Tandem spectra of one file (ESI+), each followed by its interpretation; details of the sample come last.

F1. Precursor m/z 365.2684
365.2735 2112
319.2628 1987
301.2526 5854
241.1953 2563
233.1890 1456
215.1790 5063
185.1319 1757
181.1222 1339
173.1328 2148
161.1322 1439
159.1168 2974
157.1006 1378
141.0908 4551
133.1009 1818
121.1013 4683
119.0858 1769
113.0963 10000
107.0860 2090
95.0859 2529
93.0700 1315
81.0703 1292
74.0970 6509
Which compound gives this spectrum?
Neutral losses: CH2O2 to 319.2628, CH2O2 + H2O to 301.2526. Fragment formulas: 301.2526 C21H33O+, 113.0963 C7H13O+. C22H37O4+; most likely C22H36O4 as [M+H]+. No structure assigned. Confidence 0.88. Observed at 8.3 min.

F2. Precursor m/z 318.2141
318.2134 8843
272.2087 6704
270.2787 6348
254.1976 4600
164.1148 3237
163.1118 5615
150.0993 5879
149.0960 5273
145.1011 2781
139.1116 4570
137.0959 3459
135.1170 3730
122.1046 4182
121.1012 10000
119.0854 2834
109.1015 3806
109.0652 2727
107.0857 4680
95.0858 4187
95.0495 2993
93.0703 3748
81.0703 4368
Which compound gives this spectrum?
Neutral losses: CH2O2 to 272.2087, CH2O2 + H2O to 254.1976. The ion is C20H29O3+. What was isolated is the M+1 isotope of that ion. Confidence 0.97. Observed at 8.3 min.

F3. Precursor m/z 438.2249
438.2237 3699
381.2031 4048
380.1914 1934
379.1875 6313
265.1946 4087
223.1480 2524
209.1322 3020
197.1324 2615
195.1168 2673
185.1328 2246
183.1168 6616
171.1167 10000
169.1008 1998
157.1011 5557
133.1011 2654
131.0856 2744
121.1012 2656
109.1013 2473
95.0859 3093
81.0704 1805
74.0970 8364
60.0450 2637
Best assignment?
Ion formula probably C24H33NNaO5+. This ion alone may not settle the call. Confidence 0.86. Observed at 8.3 min.

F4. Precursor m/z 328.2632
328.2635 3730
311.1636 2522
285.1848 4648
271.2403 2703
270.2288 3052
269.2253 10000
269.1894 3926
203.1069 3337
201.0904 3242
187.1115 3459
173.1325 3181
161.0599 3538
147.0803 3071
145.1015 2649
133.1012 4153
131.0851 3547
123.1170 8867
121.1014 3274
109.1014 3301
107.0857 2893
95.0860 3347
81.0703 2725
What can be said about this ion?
Neutral losses: C3H9N to 269.1894. The ion is C22H34NO+. This ion alone may not settle the call. Confidence 0.94. Observed at 8.3 min.

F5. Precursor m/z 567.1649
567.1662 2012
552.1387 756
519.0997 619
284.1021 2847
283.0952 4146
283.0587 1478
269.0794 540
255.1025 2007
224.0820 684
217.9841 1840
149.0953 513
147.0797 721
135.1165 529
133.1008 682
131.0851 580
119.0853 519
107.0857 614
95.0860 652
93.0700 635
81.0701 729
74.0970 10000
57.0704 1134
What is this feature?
Fragments with one fitting formula: 119.0853 C9H11+, 107.0857 C8H11+, 95.0860 C7H11+, 93.0700 C7H9+, 81.0701 C6H9+. Formula: undetermined. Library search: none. Observed at 8.3 min.

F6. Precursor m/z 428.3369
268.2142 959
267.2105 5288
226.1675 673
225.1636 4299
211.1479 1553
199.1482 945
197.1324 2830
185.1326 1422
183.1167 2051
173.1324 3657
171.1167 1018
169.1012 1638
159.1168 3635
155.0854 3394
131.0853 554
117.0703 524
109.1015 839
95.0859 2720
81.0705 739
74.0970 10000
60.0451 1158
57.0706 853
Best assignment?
Ion formula probably C24H46NO5+. This ion alone may not settle the call. Confidence 0.83. Observed at 8.3 min.

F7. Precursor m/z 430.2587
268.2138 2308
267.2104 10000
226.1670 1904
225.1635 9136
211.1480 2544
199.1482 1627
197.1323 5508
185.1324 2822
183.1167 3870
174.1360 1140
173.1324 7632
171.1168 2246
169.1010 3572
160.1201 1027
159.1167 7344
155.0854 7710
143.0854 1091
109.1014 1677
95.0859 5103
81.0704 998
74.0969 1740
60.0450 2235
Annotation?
Assigned ions: 267.2104 C20H27+, 225.1635 C17H21+, 197.1323 C15H17+, 155.0854 C12H11+. Ion formula probably C25H36NO5+. Confidence 0.79. Observed at 8.3 min.

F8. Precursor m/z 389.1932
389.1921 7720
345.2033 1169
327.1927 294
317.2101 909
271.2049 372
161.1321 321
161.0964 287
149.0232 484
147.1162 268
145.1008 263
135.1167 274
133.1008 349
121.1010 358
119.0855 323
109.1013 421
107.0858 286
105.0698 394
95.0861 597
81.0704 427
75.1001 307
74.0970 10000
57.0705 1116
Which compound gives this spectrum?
Neutral losses: CO2 to 345.2033. Fragment formulas: 345.2033 C19H30NaO4+, 149.0232 C8H5O3+, 109.1013 C8H13+, 95.0861 C7H11+, 81.0704 C6H9+, 57.0705 C4H9+. C20H30NaO6+; most likely C20H30O6 as [M+Na]+. No structure assigned. Observed at 8.3 min.

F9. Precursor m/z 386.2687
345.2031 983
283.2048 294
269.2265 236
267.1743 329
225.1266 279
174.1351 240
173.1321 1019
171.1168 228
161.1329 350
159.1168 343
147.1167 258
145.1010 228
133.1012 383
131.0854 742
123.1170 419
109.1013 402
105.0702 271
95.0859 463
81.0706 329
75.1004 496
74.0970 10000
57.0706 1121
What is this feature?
Peaks explained: 74.0970 C4H12N+, 57.0706 C4H9+. Ion formula probably C24H36NO3+. Confidence 0.87. Observed at 8.3 min.

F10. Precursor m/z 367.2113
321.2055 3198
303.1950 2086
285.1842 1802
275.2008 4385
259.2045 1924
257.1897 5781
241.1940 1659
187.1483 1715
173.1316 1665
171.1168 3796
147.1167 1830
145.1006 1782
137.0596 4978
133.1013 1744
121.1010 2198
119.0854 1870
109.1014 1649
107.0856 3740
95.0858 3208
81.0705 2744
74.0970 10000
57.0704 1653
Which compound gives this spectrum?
Neutral losses: CH2O2 to 321.2055, CH2O2 + H2O to 303.1950, C6H12O6 to 187.1483. Peaks explained: 257.1897 C18H25O+, 137.0596 C8H9O2+. C20H31O6+; most likely C20H30O6 as [M+H]+. No structure assigned. Confidence 0.95. Observed at 8.3 min.

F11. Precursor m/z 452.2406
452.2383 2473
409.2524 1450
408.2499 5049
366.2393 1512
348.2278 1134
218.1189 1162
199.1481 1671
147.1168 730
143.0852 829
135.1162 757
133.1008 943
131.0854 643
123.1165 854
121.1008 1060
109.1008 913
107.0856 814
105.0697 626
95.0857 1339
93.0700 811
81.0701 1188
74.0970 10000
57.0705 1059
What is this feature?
Ion formula probably C25H35NNaO5+. This ion alone may not settle the call. Confidence 0.70. Observed at 8.4 min.

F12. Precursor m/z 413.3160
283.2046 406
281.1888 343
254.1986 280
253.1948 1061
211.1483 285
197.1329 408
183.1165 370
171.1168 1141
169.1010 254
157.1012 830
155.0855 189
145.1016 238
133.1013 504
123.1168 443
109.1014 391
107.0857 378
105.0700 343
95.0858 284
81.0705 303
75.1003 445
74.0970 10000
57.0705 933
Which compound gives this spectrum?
Assigned ions: 253.1948 C19H25+, 74.0970 C4H12N+, 57.0705 C4H9+. Ion formula probably C26H41N2O2+. Confidence 0.58. Observed at 8.4 min.

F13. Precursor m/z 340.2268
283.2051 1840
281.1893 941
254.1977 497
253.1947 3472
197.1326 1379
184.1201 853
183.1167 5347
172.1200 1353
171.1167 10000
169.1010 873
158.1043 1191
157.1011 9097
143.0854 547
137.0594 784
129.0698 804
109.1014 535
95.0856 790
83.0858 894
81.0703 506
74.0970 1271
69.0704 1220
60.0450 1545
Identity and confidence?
Assigned ions: 253.1947 C19H25+, 183.1167 C14H15+, 157.1011 C12H13+. C22H30NO2+; most likely C22H29NO2 as [M+H]+. No structure assigned. Confidence 0.83. Observed at 8.4 min.

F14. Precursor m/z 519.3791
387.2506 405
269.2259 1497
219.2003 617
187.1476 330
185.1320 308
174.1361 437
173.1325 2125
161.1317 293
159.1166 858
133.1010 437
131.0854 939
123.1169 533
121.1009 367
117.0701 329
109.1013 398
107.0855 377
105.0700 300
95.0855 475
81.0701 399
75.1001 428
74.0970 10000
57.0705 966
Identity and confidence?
C30H51N2O5+; most likely C30H47NO5 as [M+NH4]+. No structure assigned. Confidence 0.78. Observed at 8.4 min.

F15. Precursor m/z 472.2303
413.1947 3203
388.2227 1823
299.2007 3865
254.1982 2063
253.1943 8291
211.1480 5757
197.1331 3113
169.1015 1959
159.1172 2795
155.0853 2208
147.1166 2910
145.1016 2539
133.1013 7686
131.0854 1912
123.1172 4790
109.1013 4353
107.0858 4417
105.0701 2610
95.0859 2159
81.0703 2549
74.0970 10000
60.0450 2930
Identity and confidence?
Fragments with one fitting formula: 169.1015 C13H13+, 155.0853 C12H11+, 123.1172 C9H15+, 109.1013 C8H13+, 107.0858 C8H11+, 105.0701 C8H9+, 95.0859 C7H11+, 81.0703 C6H9+. Formula: undetermined. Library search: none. Observed at 8.4 min.

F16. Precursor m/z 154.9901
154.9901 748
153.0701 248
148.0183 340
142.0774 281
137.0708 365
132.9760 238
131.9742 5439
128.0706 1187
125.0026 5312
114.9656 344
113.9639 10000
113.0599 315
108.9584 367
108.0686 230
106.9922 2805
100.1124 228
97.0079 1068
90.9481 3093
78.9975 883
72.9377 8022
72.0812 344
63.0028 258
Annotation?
Reads as iron adduct ion (FeC4H7N2O+). Confidence 0.90. Observed at 8.4 min.

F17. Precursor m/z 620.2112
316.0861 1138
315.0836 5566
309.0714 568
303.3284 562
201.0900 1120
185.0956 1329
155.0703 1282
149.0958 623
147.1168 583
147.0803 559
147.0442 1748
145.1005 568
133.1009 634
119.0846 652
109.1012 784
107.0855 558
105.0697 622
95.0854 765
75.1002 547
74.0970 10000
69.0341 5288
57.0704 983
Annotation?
Fragments with one fitting formula: 155.0703 C8H11O3+, 149.0958 C10H13O+, 147.0803 C10H11O+, 109.1012 C8H13+, 107.0855 C8H11+, 105.0697 C8H9+, 95.0854 C7H11+. Formula: undetermined. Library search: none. Observed at 8.4 min.

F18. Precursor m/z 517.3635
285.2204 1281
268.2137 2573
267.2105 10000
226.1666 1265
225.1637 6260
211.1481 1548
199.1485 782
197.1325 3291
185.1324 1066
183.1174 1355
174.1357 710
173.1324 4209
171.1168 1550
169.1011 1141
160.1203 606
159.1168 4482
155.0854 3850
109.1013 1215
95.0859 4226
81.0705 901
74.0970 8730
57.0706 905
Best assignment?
Fragments with one fitting formula: 169.1011 C13H13+, 155.0854 C12H11+, 109.1013 C8H13+, 95.0859 C7H11+. Formula: undetermined. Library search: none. Observed at 8.4 min.

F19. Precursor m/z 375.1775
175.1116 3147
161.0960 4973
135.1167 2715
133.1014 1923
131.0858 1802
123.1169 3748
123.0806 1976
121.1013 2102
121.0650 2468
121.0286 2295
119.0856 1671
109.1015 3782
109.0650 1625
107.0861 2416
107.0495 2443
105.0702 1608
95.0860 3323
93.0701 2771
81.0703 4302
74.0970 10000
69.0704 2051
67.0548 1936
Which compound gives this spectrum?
Ion formula probably C19H28NaO6+. This ion alone may not settle the call. Confidence 0.73. Observed at 8.4 min.

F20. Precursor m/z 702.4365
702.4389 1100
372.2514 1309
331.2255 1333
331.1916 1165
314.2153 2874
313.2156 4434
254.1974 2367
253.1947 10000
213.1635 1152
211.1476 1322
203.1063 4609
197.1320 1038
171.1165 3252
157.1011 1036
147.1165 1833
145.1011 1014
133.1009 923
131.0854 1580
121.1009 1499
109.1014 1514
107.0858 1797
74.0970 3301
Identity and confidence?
Fragments with one fitting formula: 157.1011 C12H13+, 109.1014 C8H13+, 107.0858 C8H11+. Formula: undetermined. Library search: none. Observed at 8.4 min.

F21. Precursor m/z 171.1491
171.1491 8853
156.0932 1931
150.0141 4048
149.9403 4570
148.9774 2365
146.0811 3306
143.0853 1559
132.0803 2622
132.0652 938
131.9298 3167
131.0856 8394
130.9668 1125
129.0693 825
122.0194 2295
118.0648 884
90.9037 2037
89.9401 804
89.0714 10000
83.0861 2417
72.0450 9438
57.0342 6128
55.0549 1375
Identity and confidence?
C9H19N2O+; most likely C9H18N2O as [M+H]+. No structure assigned. Observed at 8.4 min.

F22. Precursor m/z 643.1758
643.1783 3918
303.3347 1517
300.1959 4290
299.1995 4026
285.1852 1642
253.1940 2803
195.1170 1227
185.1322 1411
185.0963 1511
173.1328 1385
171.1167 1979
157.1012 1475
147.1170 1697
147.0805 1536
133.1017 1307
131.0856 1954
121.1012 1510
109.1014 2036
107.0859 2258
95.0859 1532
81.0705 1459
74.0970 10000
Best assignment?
Fragments with one fitting formula: 157.1012 C12H13+, 109.1014 C8H13+, 107.0859 C8H11+, 95.0859 C7H11+. Formula: undetermined. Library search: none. Observed at 8.5 min.

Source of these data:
Source given for the study: environmental samples
Mass spectrometer: Q Exactive HF
Preparation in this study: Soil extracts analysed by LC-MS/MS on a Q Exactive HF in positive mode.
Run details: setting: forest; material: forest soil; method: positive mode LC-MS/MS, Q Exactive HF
Dataset: Tuebingen Forest Soil Meta-Metabolome
Repository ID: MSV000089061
